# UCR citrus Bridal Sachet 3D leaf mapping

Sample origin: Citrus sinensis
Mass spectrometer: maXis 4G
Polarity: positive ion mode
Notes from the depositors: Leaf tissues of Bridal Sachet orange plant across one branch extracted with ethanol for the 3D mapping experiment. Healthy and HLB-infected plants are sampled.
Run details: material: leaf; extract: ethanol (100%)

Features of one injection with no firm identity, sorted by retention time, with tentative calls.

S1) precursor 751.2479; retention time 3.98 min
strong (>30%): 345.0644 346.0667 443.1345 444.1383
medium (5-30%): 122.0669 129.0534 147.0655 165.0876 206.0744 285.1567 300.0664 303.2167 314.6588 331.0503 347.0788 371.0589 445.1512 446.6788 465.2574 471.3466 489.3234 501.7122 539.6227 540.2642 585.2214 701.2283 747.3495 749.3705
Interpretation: Tentative composition C33H44NaO18+. A better scan would help confirm this.
Peaks: 129.0534: C6H9O3+; 147.0655: C6H11O4+; 165.0876: C8H14NaO2+; 303.2167: C16H31O5+

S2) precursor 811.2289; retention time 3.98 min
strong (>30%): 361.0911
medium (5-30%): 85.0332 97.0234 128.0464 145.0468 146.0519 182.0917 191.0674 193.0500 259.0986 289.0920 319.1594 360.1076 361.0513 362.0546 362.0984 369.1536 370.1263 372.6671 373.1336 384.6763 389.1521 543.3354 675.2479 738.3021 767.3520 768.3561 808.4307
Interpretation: Tentative composition C36H43O21+. A better scan would help confirm this.
Peaks: 193.0500: C10H9O4+; 289.0920: C12H17O8+; 361.0911: C18H17O8+; 369.1536: C18H25O8+; 373.1336: C13H25O12+; 389.1521: C28H21O2+

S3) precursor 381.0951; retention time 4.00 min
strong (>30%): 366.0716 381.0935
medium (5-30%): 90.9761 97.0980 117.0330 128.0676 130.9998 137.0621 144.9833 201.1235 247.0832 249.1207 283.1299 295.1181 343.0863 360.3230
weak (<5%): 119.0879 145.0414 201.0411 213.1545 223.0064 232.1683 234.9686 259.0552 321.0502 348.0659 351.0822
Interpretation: The ion is C19H18NaO7+. A better scan would help confirm this.

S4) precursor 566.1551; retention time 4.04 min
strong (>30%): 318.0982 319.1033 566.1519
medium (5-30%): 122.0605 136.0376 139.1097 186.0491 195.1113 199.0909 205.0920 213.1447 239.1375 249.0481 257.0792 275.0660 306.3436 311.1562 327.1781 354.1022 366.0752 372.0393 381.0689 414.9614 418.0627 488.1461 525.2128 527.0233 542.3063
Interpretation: Tentative composition C25H28NO14+. A better scan would help confirm this.
Peaks: 122.0605: C7H8NO+; 136.0376: C7H6NO2+; 139.1097: C9H15O+; 257.0792: C15H13O4+; 318.0982: C16H16NO6+; 354.1022: C12H20NO11+; 372.0393: C10H14NO14+ loss of C15H14; 418.0627: C15H16NO13+ loss of C10H12O; 566.1519: C25H28NO14+ (precursor)

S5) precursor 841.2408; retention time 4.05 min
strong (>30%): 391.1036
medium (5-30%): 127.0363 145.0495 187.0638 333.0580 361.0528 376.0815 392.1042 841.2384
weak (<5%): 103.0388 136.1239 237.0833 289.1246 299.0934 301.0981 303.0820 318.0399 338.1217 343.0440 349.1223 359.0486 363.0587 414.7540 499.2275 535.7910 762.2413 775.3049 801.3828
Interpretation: Tentative composition C37H45O22+.
Peaks: 103.0388: C4H7O3+; 145.0495: C6H9O4+; 299.0934: C10H19O10+; 333.0580: C16H13O8+; 361.0528: C17H13O9+; 841.2384: C37H45O22+ (precursor)

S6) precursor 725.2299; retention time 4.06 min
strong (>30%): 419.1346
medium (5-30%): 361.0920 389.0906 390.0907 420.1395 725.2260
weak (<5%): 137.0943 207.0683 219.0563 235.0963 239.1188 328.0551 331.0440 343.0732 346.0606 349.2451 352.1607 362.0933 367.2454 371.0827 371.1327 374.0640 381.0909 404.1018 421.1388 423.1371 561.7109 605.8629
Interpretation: [M+H]+ of C33H40O18; a weak lead is Natsudaidain 3-(4-O-3-hydroxy-3-methylglutaroylglucoside), COc1ccc(-c2oc3c(OC)c(OC)c(OC)c(OC)c3c(=O)c2OC2OC(CO)C(OC(=O)CC(C)(O)CC(=O)O)C(O)C2O)cc1OC or something close to it. Class: Flavonoids.
Peaks: 361.0920: C18H17O8+; 389.0906: C12H21O14+; 725.2260: C33H41O18+ (precursor)
Possible structures for C33H40O18 [M+H]+ (probability): Natsudaidain 3-(4-O-3-hydroxy-3-methylglutaroylglucoside), COc1ccc(-c2oc3c(OC)c(OC)c(OC)c(OC)c3c(=O)c2OC2OC(CO)C(OC(=O)CC(C)(O)CC(=O)O)C(O)C2O)cc1OC, p=0.43; COc1ccc(-c2oc3c(OC)c(OC)c(OC)c(OC)c3c(=O)c2OC2OC(COC(=O)CC(C)(O)CC(=O)O)C(O)C(O)C2O)cc1OC, p=0.36; not listed, p=0.21

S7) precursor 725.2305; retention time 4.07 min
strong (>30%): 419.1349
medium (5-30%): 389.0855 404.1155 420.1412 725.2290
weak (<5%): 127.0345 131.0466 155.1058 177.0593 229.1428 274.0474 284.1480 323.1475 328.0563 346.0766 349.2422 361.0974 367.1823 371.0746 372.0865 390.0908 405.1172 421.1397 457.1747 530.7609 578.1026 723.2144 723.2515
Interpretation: [M+H]+ of C33H40O18; a weak lead is Natsudaidain 3-(4-O-3-hydroxy-3-methylglutaroylglucoside), COc1ccc(-c2oc3c(OC)c(OC)c(OC)c(OC)c3c(=O)c2OC2OC(CO)C(OC(=O)CC(C)(O)CC(=O)O)C(O)C2O)cc1OC or something close to it. Class: Flavonoids.
Peaks: 389.0855: C19H17O9+; 725.2290: C33H41O18+ (precursor)
Possible structures for C33H40O18 [M+H]+ (probability): Natsudaidain 3-(4-O-3-hydroxy-3-methylglutaroylglucoside), COc1ccc(-c2oc3c(OC)c(OC)c(OC)c(OC)c3c(=O)c2OC2OC(CO)C(OC(=O)CC(C)(O)CC(=O)O)C(O)C2O)cc1OC, p=0.43; COc1ccc(-c2oc3c(OC)c(OC)c(OC)c(OC)c3c(=O)c2OC2OC(COC(=O)CC(C)(O)CC(=O)O)C(O)C(O)C2O)cc1OC, p=0.36; not listed, p=0.21

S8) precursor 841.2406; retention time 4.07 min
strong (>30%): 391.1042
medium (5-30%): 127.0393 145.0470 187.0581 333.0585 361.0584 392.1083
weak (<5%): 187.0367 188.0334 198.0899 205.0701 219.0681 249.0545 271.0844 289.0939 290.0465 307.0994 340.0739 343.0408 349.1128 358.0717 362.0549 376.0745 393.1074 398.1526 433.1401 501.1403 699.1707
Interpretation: Tentative composition C37H45O22+.
Peaks: 127.0393: C6H7O3+; 187.0581: C8H11O5+; 205.0701: C8H13O6+; 333.0585: C16H13O8+; 361.0584: C10H17O14+

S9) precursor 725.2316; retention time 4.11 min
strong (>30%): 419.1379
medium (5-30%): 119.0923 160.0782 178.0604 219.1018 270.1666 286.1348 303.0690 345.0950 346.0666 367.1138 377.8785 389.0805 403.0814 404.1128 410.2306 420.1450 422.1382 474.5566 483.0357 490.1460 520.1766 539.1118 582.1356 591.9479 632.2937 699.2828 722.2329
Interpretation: Ion C33H41O18+, likely [M+H]+ of C33H40O18; structure open. A better scan would help confirm this.
Peaks: 219.1018: C13H15O3+; 303.0690: C12H15O9+; 345.0950: C18H17O7+; 419.1379: C14H27O14+; 483.0357: C19H15O15+
Possible structures for C33H40O18 [M+H]+ (probability): COc1ccc(-c2oc3c(OC)c(OC)c(OC)c(OC)c3c(=O)c2OC2OC(COC(=O)CC(C)(O)CC(=O)O)C(O)C(O)C2O)cc1OC, p=0.24; Natsudaidain 3-(4-O-3-hydroxy-3-methylglutaroylglucoside), COc1ccc(-c2oc3c(OC)c(OC)c(OC)c(OC)c3c(=O)c2OC2OC(CO)C(OC(=O)CC(C)(O)CC(=O)O)C(O)C2O)cc1OC, p=0.16; not listed, p=0.60

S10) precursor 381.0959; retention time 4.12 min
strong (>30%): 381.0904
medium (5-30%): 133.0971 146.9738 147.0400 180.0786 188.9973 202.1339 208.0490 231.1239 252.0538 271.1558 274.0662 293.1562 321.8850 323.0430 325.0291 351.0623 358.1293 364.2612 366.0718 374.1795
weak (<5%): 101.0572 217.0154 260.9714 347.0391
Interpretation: Tentative composition C19H18NaO7+. A better scan would help confirm this.

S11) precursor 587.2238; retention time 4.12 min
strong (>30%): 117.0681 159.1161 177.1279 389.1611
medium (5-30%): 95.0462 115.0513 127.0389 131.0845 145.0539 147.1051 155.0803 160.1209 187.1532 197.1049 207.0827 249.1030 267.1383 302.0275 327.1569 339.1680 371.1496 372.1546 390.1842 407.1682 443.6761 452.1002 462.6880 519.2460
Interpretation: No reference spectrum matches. Formula candidates: C29H35N2O11+ (92% of fragment height).

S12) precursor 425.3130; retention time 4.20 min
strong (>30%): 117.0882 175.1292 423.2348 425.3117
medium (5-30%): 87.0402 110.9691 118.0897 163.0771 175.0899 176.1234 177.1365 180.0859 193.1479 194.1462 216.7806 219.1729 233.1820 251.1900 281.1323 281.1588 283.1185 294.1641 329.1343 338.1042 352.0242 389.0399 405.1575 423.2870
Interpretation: Tentative composition C21H45O8+. A better scan would help confirm this. Much of the strong signal is not assigned to this ion.

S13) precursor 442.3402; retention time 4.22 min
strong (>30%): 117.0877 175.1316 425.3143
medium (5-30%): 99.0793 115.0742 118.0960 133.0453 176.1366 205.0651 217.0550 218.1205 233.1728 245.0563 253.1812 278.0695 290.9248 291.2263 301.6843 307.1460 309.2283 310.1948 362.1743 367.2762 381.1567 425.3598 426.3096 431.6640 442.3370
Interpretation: Tentative composition C21H48NO8+. This ion alone may not settle the call.

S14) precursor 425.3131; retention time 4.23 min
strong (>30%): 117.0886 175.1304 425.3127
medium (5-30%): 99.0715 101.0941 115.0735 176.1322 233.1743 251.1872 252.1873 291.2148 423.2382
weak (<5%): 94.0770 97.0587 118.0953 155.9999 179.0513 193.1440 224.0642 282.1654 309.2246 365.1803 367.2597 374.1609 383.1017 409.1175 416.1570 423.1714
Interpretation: Tentative composition C21H45O8+. A better scan would help confirm this. Much of the strong signal is not assigned to this ion.

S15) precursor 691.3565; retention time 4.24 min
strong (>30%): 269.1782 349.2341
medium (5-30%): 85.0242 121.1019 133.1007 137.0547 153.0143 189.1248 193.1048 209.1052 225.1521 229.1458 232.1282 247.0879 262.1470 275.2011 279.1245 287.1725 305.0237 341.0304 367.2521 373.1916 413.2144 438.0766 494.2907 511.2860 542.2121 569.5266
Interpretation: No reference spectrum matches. No formula scored well. Losses from the precursor: C12H20O10 to 367.2521. Fragments with one fitting formula: 133.1007 C10H13+, 121.1019 C9H13+.

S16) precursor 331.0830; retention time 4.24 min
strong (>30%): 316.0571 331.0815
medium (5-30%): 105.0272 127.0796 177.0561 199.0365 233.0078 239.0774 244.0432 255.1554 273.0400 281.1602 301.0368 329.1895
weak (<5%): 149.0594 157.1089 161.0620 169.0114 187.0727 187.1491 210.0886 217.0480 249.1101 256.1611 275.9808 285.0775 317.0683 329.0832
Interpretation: The ion is C17H15O7+. A better scan would help confirm this.

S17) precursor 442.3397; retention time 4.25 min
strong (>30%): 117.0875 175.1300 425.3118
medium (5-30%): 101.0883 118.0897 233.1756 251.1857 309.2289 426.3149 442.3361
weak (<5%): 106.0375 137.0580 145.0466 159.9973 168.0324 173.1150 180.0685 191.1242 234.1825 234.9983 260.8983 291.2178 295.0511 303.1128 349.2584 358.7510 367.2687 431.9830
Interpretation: Tentative composition C21H48NO8+. This ion alone may not settle the call.
Peaks: 233.1756: C12H25O4+; 251.1857: C12H27O5+ loss of C9H21NO3; 425.3118: C21H45O8+ loss of NH3; 442.3361: C21H48NO8+ (precursor)

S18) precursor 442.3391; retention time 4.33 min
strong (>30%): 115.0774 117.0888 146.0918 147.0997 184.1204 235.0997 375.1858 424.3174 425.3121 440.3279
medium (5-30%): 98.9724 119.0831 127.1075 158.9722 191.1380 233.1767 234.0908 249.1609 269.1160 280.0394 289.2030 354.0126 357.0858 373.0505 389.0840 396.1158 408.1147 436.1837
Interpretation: Tentative composition C21H48NO8+. A better scan would help confirm this. Much of the strong signal is not assigned to this ion.

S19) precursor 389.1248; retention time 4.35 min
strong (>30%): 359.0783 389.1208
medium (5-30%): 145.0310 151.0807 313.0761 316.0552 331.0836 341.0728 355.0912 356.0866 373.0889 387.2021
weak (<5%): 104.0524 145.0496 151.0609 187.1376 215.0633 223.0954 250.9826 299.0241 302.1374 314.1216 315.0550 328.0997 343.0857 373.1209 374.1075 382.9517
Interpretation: Tentative composition C20H21O8+. Class: Flavonoids.
Peaks: 145.0496: C6H9O4+; 151.0609: C5H11O5+; 223.0954: C12H15O4+ loss of C8H6O4; 359.0783: C18H15O8+ loss of C2H6; 373.0889: C19H17O8+ loss of CH4; 389.1208: C20H21O8+ (precursor)
Possible structures for C20H20O8 [M+H]+ (probability): Artemetin, COc1ccc(-c2oc3cc(OC)c(OC)c(O)c3c(=O)c2OC)cc1OC, p=0.07; 5-Demethylnobiletin, COc1ccc(-c2cc(=O)c3c(O)c(OC)c(OC)c(OC)c3o2)cc1OC, p=0.03; not listed, p=0.90
